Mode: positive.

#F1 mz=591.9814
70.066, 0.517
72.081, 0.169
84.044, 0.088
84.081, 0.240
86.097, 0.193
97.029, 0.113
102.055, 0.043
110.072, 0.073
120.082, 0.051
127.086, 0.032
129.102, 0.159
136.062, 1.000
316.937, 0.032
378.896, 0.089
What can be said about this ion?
Fragments with one fitting formula: 136.062 C5H6N5+, 120.082 C8H10N+, 110.072 C5H8N3+, 97.029 C5H5O2+, 86.097 C5H12N+, 84.081 C5H10N+, 84.044 C4H6NO+, 72.081 C4H10N+, 70.066 C4H8N+.

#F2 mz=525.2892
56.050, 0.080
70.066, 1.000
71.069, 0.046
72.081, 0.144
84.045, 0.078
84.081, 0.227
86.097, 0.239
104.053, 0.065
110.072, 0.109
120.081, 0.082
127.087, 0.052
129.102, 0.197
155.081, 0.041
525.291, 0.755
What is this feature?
Fragments with one fitting formula: 120.081 C8H10N+, 110.072 C5H8N3+, 86.097 C5H12N+, 84.081 C5H10N+, 84.045 C4H6NO+, 72.081 C4H10N+, 70.066 C4H8N+, 56.050 C3H6N+. Tentative formulas, best first: C29H41N4O3S+ (83% of fragment height).

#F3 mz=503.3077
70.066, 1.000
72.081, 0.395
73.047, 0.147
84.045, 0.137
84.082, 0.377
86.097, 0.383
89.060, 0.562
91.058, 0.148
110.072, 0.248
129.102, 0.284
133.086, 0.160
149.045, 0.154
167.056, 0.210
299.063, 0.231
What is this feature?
Fragments with one fitting formula: 149.045 C5H9O5+, 110.072 C5H8N3+, 89.060 C4H9O2+, 86.097 C5H12N+, 84.082 C5H10N+, 84.045 C4H6NO+, 72.081 C4H10N+, 70.066 C4H8N+.

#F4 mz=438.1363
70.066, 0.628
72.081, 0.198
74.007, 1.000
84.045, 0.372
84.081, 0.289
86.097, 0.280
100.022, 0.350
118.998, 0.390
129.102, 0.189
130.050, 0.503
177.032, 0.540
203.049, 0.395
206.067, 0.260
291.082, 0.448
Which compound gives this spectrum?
Fragments with one fitting formula: 130.050 C5H8NO3+, 86.097 C5H12N+, 84.081 C5H10N+, 84.045 C4H6NO+, 72.081 C4H10N+, 70.066 C4H8N+.

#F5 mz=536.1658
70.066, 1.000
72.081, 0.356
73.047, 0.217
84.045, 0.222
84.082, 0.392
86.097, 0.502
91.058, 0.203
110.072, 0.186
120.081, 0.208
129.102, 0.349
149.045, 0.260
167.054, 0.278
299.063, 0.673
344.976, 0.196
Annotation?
Fragments with one fitting formula: 149.045 C5H9O5+, 120.081 C8H10N+, 110.072 C5H8N3+, 86.097 C5H12N+, 84.082 C5H10N+, 84.045 C4H6NO+, 72.081 C4H10N+, 70.066 C4H8N+.

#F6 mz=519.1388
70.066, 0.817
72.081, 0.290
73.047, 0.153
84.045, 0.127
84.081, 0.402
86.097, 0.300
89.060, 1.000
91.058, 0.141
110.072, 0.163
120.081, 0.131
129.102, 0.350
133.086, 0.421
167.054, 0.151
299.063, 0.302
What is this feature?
Likely metal adduct ion. Confidence 0.91.

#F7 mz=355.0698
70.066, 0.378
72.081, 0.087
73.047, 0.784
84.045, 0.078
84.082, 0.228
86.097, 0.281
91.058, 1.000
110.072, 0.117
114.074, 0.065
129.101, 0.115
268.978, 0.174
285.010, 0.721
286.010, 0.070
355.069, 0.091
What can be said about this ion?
Likely metal adduct ion. Confidence 0.97.

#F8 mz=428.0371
70.066, 0.256 <C4H8N+>
72.081, 0.094 <C4H10N+>
73.048, 0.034
84.044, 0.036
84.081, 0.131 <C5H10N+>
86.097, 0.148 <C5H12N+>
91.058, 0.036
97.029, 0.039
110.072, 0.062 <C5H8N3+>
120.081, 0.051 <C8H10N+>
129.102, 0.073
136.062, 1.000 <C5H6N5+>
348.072, 0.038
359.026, 0.037
Best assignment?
[M+H]+ of C10H15N5O10P2; probably Adenosine 5'-diphosphate, Nc1ncnc2c1ncn2C1OC(COP(=O)(O)OP(=O)(O)O)C(O)C1O or a near isomer. Class: Purine nucleotides. Confidence 0.74.
Candidates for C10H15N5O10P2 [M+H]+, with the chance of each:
Adenosine 5'-diphosphate, Nc1ncnc2c1ncn2C1OC(COP(=O)(O)OP(=O)(O)O)C(O)C1O, p=0.36
Adenosine 3',5'-diphosphate, Nc1ncnc2c1ncn2C1OC(COP(=O)(O)O)C(OP(=O)(O)O)C1O, p=0.06
something else, p=0.58

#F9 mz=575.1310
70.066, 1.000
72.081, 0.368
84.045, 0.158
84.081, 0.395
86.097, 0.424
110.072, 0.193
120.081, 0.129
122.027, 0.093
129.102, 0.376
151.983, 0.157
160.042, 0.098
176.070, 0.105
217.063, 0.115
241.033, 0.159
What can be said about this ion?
Fragments with one fitting formula: 120.081 C8H10N+, 86.097 C5H12N+, 84.081 C5H10N+, 84.045 C4H6NO+, 72.081 C4H10N+, 70.066 C4H8N+.

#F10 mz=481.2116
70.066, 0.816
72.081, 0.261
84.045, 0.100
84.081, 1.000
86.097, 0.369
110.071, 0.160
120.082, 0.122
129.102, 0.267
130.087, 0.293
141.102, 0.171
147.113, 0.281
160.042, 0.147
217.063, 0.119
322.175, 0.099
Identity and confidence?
Fragments with one fitting formula: 147.113 C6H15N2O2+, 130.087 C6H12NO2+, 120.082 C8H10N+, 86.097 C5H12N+, 84.081 C5H10N+, 84.045 C4H6NO+, 72.081 C4H10N+, 70.066 C4H8N+.

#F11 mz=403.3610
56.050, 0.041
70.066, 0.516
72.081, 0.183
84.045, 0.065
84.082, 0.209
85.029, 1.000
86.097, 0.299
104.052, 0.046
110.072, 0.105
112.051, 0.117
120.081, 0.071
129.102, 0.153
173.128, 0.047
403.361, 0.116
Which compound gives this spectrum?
Fragments with one fitting formula: 120.081 C8H10N+, 112.051 C4H6N3O+, 110.072 C5H8N3+, 86.097 C5H12N+, 85.029 C4H5O2+, 84.082 C5H10N+, 84.045 C4H6NO+, 72.081 C4H10N+, 70.066 C4H8N+.

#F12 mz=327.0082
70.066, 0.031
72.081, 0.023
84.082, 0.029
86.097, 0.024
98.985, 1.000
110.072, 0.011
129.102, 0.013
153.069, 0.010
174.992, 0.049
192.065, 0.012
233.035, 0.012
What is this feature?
The ion is C9H19Cl3O4P+.

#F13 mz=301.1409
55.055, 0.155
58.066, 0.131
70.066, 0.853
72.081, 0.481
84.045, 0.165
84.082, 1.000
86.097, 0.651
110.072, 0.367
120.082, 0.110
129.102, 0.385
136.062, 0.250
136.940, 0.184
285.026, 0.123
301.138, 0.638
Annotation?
Fragments with one fitting formula: 136.062 C5H6N5+, 120.082 C8H10N+, 110.072 C5H8N3+, 86.097 C5H12N+, 84.082 C5H10N+, 84.045 C4H6NO+, 72.081 C4H10N+, 70.066 C4H8N+, 58.066 C3H8N+, 55.055 C4H7+. Tentative formulas, best first: C14H17N6O2+ (86% of fragment height).

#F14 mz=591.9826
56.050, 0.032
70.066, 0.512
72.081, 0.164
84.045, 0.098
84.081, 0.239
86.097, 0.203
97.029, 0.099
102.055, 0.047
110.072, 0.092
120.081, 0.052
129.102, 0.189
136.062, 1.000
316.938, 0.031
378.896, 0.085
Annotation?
Fragments with one fitting formula: 136.062 C5H6N5+, 120.081 C8H10N+, 110.072 C5H8N3+, 97.029 C5H5O2+, 86.097 C5H12N+, 84.081 C5H10N+, 84.045 C4H6NO+, 72.081 C4H10N+, 70.066 C4H8N+.

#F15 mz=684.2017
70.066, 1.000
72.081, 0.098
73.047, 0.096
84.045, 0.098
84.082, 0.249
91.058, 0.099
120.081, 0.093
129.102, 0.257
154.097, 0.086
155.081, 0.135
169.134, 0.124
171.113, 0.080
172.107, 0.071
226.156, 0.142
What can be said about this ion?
Fragments with one fitting formula: 171.113 C8H15N2O2+, 169.134 C9H17N2O+, 120.081 C8H10N+, 84.082 C5H10N+, 84.045 C4H6NO+, 72.081 C4H10N+, 70.066 C4H8N+.

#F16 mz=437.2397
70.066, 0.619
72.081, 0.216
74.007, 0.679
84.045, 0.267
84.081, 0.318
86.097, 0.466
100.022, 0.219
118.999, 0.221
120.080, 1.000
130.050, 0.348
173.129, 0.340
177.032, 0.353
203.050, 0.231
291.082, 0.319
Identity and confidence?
Fragments with one fitting formula: 130.050 C5H8NO3+, 86.097 C5H12N+, 84.081 C5H10N+, 84.045 C4H6NO+, 72.081 C4H10N+, 70.066 C4H8N+.

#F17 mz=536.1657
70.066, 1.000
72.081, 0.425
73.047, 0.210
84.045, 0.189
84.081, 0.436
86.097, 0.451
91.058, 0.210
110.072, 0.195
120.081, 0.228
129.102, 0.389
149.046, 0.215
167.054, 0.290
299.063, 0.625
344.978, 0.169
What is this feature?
Fragments with one fitting formula: 120.081 C8H10N+, 110.072 C5H8N3+, 86.097 C5H12N+, 84.081 C5H10N+, 72.081 C4H10N+, 70.066 C4H8N+.

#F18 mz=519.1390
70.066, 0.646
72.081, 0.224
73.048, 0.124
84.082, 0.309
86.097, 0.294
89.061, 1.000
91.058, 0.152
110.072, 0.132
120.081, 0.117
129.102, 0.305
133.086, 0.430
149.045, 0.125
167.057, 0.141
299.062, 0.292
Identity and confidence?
Likely metal adduct ion. Confidence 0.91.

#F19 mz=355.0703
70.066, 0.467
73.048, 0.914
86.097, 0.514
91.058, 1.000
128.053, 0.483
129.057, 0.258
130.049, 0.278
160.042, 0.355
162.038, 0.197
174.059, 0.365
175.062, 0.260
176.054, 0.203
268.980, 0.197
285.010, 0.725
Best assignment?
Likely metal adduct ion. A better scan would help confirm this. Confidence 0.95.

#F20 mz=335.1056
70.066, 0.815 <C4H8N+>
72.081, 0.151 <C4H10N+>
84.081, 0.239 <C5H10N+>
86.097, 0.200 <C5H12N+>
87.026, 0.149 <C4H7S+>
89.060, 0.142
91.055, 0.502 <C7H7+>
116.071, 0.300 <C5H10NO2+>
120.081, 0.181 <C8H10N+>
129.101, 0.128
160.042, 0.149 <C6H10NO2S+ loss of C10H9NO2>
203.080, 0.126
217.063, 1.000
220.043, 0.805 <C11H10NO2S+ loss of C5H9NO2>
What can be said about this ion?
The ion is C16H19N2O4S+. Confidence 1.00.

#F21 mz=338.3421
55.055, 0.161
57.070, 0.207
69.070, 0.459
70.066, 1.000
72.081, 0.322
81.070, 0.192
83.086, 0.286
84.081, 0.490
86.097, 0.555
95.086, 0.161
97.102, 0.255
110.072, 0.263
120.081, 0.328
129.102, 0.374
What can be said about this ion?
Tentative formulas, best first: C22H44NO+ (79% of fragment height). Top candidate: [M+H]+ of C22H43NO. Assuming C22H44NO+: assigned ions: 97.102 C7H13+, 95.086 C7H11+, 86.097 C5H12N+, 84.081 C5H10N+, 83.086 C6H11+, 81.070 C6H9+, 72.081 C4H10N+, 70.066 C4H8N+, 69.070 C5H9+, 57.070 C4H9+, 55.055 C4H7+.

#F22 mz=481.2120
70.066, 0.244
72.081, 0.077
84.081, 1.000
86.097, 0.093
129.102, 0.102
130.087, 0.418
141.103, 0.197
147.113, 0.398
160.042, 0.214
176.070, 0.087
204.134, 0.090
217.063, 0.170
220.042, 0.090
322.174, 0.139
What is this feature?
Fragments with one fitting formula: 147.113 C6H15N2O2+, 141.103 C7H13N2O+, 130.087 C6H12NO2+, 86.097 C5H12N+, 84.081 C5H10N+, 72.081 C4H10N+, 70.066 C4H8N+.

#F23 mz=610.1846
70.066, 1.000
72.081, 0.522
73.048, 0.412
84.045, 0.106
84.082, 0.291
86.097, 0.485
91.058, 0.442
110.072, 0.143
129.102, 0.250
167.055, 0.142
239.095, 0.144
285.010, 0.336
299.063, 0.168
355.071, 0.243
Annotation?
Likely siloxane background ion. Confidence 0.95.

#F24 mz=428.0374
70.066, 0.205 <C4H8N+>
72.081, 0.073 <C4H10N+>
73.047, 0.032
84.045, 0.034
84.081, 0.089 <C5H10N+>
86.097, 0.121 <C5H12N+>
91.058, 0.044
97.029, 0.048 <C5H5O2+>
110.071, 0.046 <C5H8N3+>
120.082, 0.105 <C8H10N+>
129.102, 0.067 <C6H13N2O+>
136.062, 1.000 <C5H6N5+>
348.072, 0.038
359.024, 0.022
What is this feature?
[M+H]+ of C10H15N5O10P2; probably Adenosine 5'-diphosphate, Nc1ncnc2c1ncn2C1OC(COP(=O)(O)OP(=O)(O)O)C(O)C1O or a near isomer. Confidence 0.74.
Candidates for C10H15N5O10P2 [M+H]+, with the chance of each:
Adenosine 5'-diphosphate, Nc1ncnc2c1ncn2C1OC(COP(=O)(O)OP(=O)(O)O)C(O)C1O, p=0.36
Adenosine 3',5'-diphosphate, Nc1ncnc2c1ncn2C1OC(COP(=O)(O)O)C(OP(=O)(O)O)C1O, p=0.06
something else, p=0.58

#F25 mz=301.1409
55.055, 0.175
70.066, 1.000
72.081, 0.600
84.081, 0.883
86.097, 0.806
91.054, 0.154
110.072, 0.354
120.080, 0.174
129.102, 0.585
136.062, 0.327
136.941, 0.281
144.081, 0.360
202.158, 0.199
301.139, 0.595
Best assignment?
Fragments with one fitting formula: 144.081 C10H10N+, 136.062 C5H6N5+, 110.072 C5H8N3+, 91.054 C7H7+, 86.097 C5H12N+, 84.081 C5H10N+, 72.081 C4H10N+, 70.066 C4H8N+, 55.055 C4H7+. Tentative formulas, best first: C14H17N6O2+ (81% of fragment height).

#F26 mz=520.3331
56.050, 0.054
70.066, 0.571
72.081, 0.158
84.044, 0.073
84.081, 0.247
86.097, 0.250
87.045, 0.096 <C4H7O2+>
89.060, 1.000 <C4H9O2+>
110.072, 0.101
120.081, 0.063
129.102, 0.205
133.086, 0.397 <C6H13O3+>
177.114, 0.050 <C8H17O4+>
299.061, 0.056
What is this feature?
Ion formula probably C22H50NO12+. A better scan would help confirm this. Confidence 0.78.

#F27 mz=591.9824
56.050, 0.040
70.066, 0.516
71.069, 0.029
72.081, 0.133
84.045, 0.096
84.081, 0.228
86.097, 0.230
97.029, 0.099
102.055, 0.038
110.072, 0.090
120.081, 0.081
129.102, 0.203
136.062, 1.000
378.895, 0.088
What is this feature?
Fragments with one fitting formula: 136.062 C5H6N5+, 120.081 C8H10N+, 110.072 C5H8N3+, 97.029 C5H5O2+, 86.097 C5H12N+, 84.081 C5H10N+, 84.045 C4H6NO+, 72.081 C4H10N+, 70.066 C4H8N+.

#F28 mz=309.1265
59.061, 0.137 <C2H7N2+>
87.026, 0.065 <C4H7S+>
91.055, 0.176 <C7H7+ benzyl/tropylium>
100.040, 0.234 <C4H6NO2+>
102.037, 0.041 <C4H8NS+>
128.053, 1.000 <C6H10NS+ loss of C9H11NO3>
136.076, 0.185 <C8H10NO+ from *NC(=O)Cc1ccccc1>
146.063, 0.102 <C6H12NOS+ loss of C9H9NO2>
164.052, 0.040
174.059, 0.982 <C7H12NO2S+ from *CC1NC(C(=O)O)C(C)(C)S1>
175.062, 0.034
177.103, 0.139 <C10H13N2O+ loss of C5H8O2S>
263.119, 0.137
309.126, 0.216 <C15H21N2O3S+ precursor>
Identity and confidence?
[M+H]+ of C15H20N2O3S, probably benzylpenilloic acid, CC1(C)SC(CNC(=O)Cc2ccccc2)NC1C(=O)O. Confidence 0.78.
Candidates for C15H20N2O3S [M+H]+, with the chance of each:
benzylpenilloic acid, CC1(C)SC(CNC(=O)Cc2ccccc2)NC1C(=O)O, p=0.78
something else, p=0.22

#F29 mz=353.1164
59.061, 0.139 <C2H7N2+>
87.027, 0.076 <C4H7S+>
91.055, 0.227 <C7H7+>
100.040, 0.232 <C4H6NO2+>
114.038, 0.267 <C5H8NS+>
128.053, 1.000 <C6H10NS+>
136.076, 0.175 <C8H10NO+>
146.063, 0.102 <C6H12NOS+>
160.042, 0.710
174.059, 0.855 <C7H12NO2S+ loss of C9H9NO3>
177.103, 0.124 <C10H13N2O+ loss of C6H8O4S>
217.064, 0.120
263.119, 0.118
309.126, 0.111
Which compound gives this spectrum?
Tentatively Benzylpenicilloic acid, CC1(C)SC(C(NC(=O)Cc2ccccc2)C(=O)O)NC1C(=O)O (C16H20N2O5S, [M+H]+). Confidence 0.69.
Candidates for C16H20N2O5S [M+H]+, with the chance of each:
Benzylpenicilloic acid, CC1(C)SC(C(NC(=O)Cc2ccccc2)C(=O)O)NC1C(=O)O, p=0.69
CC1(C)C(C(=O)O)N2C(=O)C(NC(=O)Cc3ccccc3)C2[SH]1O, p=0.07
something else, p=0.24

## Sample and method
Species named by the depositors: Rattus norvegicus
MS platform: Thermo Q Exactive HF-X Orbitrap
Method: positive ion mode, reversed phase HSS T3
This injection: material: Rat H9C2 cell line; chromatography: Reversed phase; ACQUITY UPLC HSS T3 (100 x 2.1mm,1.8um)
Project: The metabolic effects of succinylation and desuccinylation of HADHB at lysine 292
